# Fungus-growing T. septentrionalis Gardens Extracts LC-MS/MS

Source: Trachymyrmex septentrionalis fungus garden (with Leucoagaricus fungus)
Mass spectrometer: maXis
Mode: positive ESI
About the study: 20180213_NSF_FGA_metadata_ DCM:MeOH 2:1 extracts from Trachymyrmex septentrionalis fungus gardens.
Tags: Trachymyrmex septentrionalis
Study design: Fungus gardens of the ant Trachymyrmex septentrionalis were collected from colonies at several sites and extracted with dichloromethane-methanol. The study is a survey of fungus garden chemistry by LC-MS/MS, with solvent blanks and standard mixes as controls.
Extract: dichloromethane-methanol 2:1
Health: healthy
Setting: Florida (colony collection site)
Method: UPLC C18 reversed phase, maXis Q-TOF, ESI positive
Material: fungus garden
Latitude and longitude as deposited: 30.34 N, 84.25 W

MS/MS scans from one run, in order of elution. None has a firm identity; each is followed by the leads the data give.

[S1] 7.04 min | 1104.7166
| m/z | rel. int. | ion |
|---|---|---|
| 176.0695 | 107 | C10H10NO2+ |
| 199.1454 | 100 |  |
| 254.1999 | 95 |  |
| 299.1736 | 96 |  |
| 358.4424 | 103 |  |
| 375.2344 | 106 | C26H31O2+ |
| 392.9781 | 120 |  |
| 551.4985 | 107 |  |
| 610.3893 | 95 |  |
| 664.6165 | 120 |  |
| 680.3917 | 90 |  |
| 682.6370 | 999 | C42H84NO5+ |
| 683.6436 | 628 | C43H88O3P+ |
| 684.6343 | 207 |  |
| 739.5220 | 97 | C38H75O13+ |
| 942.6868 | 89 |  |
| 1045.5706 | 130 |  |
| 1068.4504 | 95 |  |
Call: C54H107NO19P+; most likely C54H106NO19P as [M+H]+. No structure assigned.
Candidates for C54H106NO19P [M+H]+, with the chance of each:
  MIPC-D (C24), CCCCCCCCCCCCCCCCCCCCCC(O)C(O)C(=O)NC(COP(=O)(O)OC1C(O)C(O)C(O)C(O)C1OC1OC(CO)C(O)C(O)C1O)C(O)C(O)CCCCCCCCCCCCCC, p=0.20
  something else, p=0.80

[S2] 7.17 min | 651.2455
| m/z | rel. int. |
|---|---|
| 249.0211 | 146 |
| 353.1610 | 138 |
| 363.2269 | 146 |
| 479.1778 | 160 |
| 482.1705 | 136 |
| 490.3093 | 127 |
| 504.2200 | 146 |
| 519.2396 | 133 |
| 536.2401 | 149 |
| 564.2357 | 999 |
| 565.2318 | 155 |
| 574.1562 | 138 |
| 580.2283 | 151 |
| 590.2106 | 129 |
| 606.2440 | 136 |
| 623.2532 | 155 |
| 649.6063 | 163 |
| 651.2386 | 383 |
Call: Tentative composition C36H35N4O8+.

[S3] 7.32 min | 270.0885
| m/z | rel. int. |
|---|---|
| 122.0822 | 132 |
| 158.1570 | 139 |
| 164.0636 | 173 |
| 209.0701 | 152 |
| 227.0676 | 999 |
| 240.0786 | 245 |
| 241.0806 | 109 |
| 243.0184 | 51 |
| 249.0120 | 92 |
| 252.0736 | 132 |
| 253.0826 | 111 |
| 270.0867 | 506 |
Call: Mass differences fit CH2O to 240.0786. Ranked ion formulas (unconfirmed): C14H12N3O3+ 0.15. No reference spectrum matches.

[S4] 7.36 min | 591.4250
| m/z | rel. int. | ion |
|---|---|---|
| 121.1000 | 53 | C9H13+ |
| 157.0976 | 52 |  |
| 218.1243 | 60 |  |
| 252.1662 | 57 |  |
| 271.1986 | 49 |  |
| 289.2075 | 48 |  |
| 291.0313 | 51 |  |
| 309.2551 | 51 |  |
| 334.2117 | 73 |  |
| 363.1229 | 55 |  |
| 411.3209 | 117 |  |
| 411.3597 | 999 | C29H47O+ |
| 412.3617 | 436 |  |
| 413.3721 | 113 |  |
| 430.3856 | 51 |  |
| 516.2619 | 48 |  |
| 533.2839 | 57 |  |
| 534.3370 | 70 |  |
Call: Tentative composition C35H59O7+.

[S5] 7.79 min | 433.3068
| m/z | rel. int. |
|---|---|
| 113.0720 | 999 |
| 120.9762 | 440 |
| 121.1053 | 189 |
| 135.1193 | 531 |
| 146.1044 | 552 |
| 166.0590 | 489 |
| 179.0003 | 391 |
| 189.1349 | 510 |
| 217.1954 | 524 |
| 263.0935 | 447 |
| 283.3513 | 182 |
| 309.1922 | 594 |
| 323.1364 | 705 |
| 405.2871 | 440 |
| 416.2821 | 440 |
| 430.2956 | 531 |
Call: Mass differences fit NH3 to 416.2821. Fragments with one fitting formula: 113.0720 C5H9N2O+. Formula: undetermined. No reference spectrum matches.

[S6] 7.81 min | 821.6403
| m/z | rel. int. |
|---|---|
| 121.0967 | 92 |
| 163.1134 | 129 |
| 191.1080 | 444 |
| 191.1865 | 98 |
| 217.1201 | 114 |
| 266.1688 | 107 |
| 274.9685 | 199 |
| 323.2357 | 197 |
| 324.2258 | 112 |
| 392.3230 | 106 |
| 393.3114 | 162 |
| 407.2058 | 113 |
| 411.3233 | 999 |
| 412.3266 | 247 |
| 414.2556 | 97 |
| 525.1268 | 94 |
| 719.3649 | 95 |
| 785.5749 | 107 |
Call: Possibly a dimer of the ion at 411.3233. Fragments with one fitting formula: 121.0967 C4H13N2O2+. Formula: undetermined. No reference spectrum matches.

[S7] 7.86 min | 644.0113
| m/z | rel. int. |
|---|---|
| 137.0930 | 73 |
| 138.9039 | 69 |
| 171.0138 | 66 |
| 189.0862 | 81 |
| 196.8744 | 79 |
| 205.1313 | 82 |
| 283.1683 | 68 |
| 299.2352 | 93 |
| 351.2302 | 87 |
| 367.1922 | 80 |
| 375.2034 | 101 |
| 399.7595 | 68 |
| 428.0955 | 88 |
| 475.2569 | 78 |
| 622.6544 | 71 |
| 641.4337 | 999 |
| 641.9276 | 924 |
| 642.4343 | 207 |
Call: Formula: undetermined. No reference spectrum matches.

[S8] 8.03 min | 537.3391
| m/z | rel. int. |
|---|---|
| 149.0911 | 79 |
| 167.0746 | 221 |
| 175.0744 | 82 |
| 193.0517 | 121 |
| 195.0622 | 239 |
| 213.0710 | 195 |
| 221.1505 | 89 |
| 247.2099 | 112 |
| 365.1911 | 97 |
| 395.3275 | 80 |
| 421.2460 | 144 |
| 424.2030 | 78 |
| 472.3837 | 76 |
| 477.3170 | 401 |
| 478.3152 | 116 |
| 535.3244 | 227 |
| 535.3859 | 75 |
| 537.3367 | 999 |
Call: Mass differences fit C2H4O2 to 477.3170. Fragments with one fitting formula: 149.0911 C5H13N2O3+. Formula: undetermined. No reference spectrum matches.
